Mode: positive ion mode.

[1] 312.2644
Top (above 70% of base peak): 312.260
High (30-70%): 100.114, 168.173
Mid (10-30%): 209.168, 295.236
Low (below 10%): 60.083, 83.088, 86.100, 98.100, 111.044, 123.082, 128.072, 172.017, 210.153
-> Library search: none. No confident formula. Small ions: 100.114 C6H14N+. tR 3.9 min.

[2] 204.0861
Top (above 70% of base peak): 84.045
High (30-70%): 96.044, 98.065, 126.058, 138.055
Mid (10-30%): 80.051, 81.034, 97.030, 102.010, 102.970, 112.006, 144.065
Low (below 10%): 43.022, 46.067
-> C8H14NO5+; most likely C8H15NO6 as [M+H-H2O]+. No structure assigned. Class: Organooxygen compounds. Another ion of the same compound would help confirm this. Estimated probability 0.88. tR 4.0 min.

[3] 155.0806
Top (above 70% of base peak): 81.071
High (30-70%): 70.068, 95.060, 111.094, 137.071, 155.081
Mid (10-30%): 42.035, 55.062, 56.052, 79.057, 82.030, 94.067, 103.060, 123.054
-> Ion formula probably C7H11N2O2+. Estimated probability 0.83. tR 4.0 min.

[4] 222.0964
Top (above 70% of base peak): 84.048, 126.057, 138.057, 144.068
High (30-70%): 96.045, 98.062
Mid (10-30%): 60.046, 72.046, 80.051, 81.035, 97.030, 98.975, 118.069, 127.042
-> C8H16NO6+; most likely C8H15NO6 as [M+H]+. No structure assigned. Class: Organooxygen compounds. Estimated probability 0.99. tR 4.0 min.
Chance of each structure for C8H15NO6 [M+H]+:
N-acetylglucosamine, CC(=O)NC1C(O)OC(CO)C(O)C1O, p=38%
N-Acetyl-D-Mannosamine, CC(=O)NC(C=O)C(O)C(O)C(O)CO, p=11%
CC(=O)NC(C(=O)C(O)CO)C(O)CO, p=4%
none of these, p=47%

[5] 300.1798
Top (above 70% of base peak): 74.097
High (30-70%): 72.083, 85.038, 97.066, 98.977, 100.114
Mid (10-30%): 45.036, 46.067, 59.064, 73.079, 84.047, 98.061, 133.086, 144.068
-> Ion formula C15H26NO5+; adduct and structure open. A better scan would help confirm this. tR 3.9 min.

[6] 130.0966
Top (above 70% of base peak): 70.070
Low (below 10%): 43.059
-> C5H12N3O+; most likely C5H11N3O as [M+H]+. No structure assigned. Much of the strong signal is not assigned to this ion. tR 3.9 min.

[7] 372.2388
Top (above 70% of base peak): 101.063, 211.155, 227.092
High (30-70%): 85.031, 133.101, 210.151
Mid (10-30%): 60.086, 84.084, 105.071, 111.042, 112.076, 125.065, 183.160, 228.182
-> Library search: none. No confident formula. Small ions: 105.071 C8H9+. tR 3.9 min.

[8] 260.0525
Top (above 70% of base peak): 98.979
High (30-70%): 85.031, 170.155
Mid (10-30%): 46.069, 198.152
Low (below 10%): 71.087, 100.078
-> Ion formula C8H15KNO6+; adduct and structure open. Another ion of the same compound would help confirm this. Much of the strong signal is not assigned to this ion. tR 4.0 min.

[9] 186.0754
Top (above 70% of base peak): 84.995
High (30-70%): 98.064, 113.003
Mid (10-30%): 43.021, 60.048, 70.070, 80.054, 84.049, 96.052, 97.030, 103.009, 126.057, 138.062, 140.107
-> Ion formula probably C8H12NO4+. Much of the strong signal is not assigned to this ion. tR 4.0 min.

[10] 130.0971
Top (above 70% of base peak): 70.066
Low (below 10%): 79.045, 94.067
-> C5H12N3O+; most likely C5H11N3O as [M+H]+. No structure assigned. Estimated probability 0.86. tR 3.9 min.
Chance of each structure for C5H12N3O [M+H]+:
1-(diaminomethylidene)pyrrolidin-1-ium-2-ol, NC(N)=[N+]1CCCC1O, p=10%
none of these, p=90%

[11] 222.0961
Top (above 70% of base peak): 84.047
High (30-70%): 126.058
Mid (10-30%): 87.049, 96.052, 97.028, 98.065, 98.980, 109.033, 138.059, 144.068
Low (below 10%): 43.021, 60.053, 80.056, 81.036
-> Ion formula C8H16NO6+; adduct and structure open. Much of the strong signal is not assigned to this ion. tR 3.9 min.

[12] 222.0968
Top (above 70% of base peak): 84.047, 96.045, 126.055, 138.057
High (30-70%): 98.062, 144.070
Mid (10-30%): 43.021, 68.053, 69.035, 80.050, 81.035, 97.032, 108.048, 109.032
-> C8H16NO6+; most likely C8H15NO6 as [M+H]+. No structure assigned. Class: Organooxygen compounds. Estimated probability 0.99. tR 4.0 min.
Chance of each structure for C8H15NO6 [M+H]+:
N-acetylglucosamine, CC(=O)NC1C(O)OC(CO)C(O)C1O, p=38%
N-Acetyl-D-Mannosamine, CC(=O)NC(C=O)C(O)C(O)C(O)CO, p=11%
CC(=O)NC(C(=O)C(O)CO)C(O)CO, p=4%
none of these, p=47%

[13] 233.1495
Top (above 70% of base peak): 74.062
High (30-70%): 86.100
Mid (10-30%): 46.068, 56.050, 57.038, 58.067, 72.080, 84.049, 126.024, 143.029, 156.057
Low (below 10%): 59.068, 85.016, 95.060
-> Ion formula probably C10H21N2O4+. Much of the strong signal is not assigned to this ion. tR 3.9 min.

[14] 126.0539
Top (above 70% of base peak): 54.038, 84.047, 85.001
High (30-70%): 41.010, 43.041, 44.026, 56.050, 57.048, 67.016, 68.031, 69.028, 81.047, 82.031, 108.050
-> Ion formula probably C6H8NO2+. Much of the strong signal is not assigned to this ion. tR 4.0 min.

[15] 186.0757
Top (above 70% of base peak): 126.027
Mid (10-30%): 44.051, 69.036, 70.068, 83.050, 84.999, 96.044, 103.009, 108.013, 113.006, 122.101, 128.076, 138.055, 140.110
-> Ion formula C8H12NO4+; adduct and structure open. A better scan would help confirm this. Much of the strong signal is not assigned to this ion. tR 3.9 min.

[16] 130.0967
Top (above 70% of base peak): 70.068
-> C5H12N3O+; most likely C5H11N3O as [M+H]+. No structure assigned. Much of the strong signal is not assigned to this ion. tR 4.0 min.

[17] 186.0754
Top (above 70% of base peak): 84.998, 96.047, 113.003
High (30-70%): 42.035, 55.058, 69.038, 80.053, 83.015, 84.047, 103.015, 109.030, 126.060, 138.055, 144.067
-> Ion formula C8H12NO4+; adduct and structure open. Much of the strong signal is not assigned to this ion. tR 4.0 min.

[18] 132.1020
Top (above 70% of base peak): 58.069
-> Ion formula C6H14NO2+; adduct and structure open. Much of the strong signal is not assigned to this ion. tR 4.0 min.

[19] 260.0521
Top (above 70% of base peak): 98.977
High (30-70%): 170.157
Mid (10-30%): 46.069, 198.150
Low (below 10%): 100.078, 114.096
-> Ion formula C8H15KNO6+; adduct and structure open. Another ion of the same compound would help confirm this. Much of the strong signal is not assigned to this ion. tR 3.9 min.

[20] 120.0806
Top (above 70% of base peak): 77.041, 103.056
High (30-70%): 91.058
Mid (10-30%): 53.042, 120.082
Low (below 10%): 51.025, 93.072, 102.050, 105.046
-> Ion formula probably C8H10N+. May be an in-source fragment. Much of the strong signal is not assigned to this ion. tR 3.9 min.

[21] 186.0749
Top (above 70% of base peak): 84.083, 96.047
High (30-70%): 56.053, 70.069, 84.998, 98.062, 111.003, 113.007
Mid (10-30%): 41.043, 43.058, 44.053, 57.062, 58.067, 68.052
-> Ion formula probably C8H12NO4+. Much of the strong signal is not assigned to this ion. tR 3.9 min.

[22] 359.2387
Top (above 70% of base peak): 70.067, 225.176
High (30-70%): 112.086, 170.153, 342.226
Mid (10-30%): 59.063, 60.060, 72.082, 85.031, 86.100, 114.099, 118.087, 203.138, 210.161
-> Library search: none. No confident formula. Small ions: 118.087 C5H12NO2+, 72.082 C4H10N+, 70.067 C4H8N+. Possible markers: 70.067 (proline immonium). tR 4.0 min.

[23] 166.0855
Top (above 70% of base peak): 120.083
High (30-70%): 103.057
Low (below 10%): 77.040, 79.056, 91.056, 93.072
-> Ion formula probably C9H12NO2+. A better scan would help confirm this. tR 4.0 min.

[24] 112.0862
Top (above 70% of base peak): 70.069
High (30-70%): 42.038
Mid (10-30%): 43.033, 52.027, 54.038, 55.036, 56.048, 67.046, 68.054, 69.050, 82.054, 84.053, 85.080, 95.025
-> Ion formula probably C5H10N3+. Much of the strong signal is not assigned to this ion. tR 4.0 min.

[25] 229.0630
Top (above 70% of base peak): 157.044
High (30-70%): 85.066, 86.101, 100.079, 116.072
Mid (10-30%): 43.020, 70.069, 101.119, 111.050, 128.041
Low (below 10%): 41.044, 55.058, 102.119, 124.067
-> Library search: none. Ranked ion formulas (unconfirmed): C9H13N2O3S+ (40% of fragment height). Small ions: 43.020 C2H3O+. tR 4.0 min.

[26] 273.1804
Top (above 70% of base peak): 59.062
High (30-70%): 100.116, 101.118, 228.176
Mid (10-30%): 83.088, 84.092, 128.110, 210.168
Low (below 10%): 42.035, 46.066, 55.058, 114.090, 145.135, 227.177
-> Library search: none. No confident formula. Small ions: 59.062 C2H7N2+, 46.066 C2H8N+. tR 4.0 min.

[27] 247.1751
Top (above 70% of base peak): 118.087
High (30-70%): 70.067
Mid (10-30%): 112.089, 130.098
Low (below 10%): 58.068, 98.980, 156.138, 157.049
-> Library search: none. Ranked ion formulas (unconfirmed): C10H23N4O3+ (58% of fragment height). Small ions: 118.087 C5H12NO2+. tR 4.0 min.

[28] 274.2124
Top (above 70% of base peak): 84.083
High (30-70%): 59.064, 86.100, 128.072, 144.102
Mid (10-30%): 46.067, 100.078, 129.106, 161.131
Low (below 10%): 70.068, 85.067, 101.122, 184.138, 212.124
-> C13H28N3O3+; most likely C13H27N3O3 as [M+H]+. No structure assigned. Class: Carboxylic acids and derivatives. Estimated probability 0.79. tR 3.9 min.

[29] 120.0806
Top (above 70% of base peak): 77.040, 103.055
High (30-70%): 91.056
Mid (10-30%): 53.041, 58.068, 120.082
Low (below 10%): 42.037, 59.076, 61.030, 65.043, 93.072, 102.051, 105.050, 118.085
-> Ion formula probably C8H10N+. May be an in-source fragment. Estimated probability 0.85. tR 4.0 min.

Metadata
Organism: Haliotis discus hannai
MS platform: ABI Sciex 5600 TripleTOF
This injection: material: hepatopancreas; treatment: 31 °C acute heat for 3 hours; method: positive ion mode, HILIC; acclimation: 30 °C for 62 days; chromatography: HILIC; Acquity UPLC BEH Amide (100 x 2.1mm, 1.7µm); heat exposure: group H exposure to 31°C for 3hours
Study: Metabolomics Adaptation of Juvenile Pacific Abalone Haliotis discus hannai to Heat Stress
